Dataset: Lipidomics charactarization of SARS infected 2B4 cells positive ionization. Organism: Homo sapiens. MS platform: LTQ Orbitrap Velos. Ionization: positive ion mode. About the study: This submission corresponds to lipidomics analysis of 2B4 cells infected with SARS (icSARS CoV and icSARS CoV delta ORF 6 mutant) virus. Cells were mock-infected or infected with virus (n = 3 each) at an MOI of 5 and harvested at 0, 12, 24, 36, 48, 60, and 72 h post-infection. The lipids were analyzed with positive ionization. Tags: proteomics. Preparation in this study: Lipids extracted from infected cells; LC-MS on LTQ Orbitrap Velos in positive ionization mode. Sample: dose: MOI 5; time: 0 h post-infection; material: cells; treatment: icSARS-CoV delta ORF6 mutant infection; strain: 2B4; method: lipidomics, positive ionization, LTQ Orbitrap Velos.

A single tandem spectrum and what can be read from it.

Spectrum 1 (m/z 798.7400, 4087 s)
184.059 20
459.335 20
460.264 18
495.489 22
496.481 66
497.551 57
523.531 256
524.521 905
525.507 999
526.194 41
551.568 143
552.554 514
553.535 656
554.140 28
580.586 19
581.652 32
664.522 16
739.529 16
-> Tentative composition C49H98NO6+. What was isolated is the M+2 isotope of that ion.
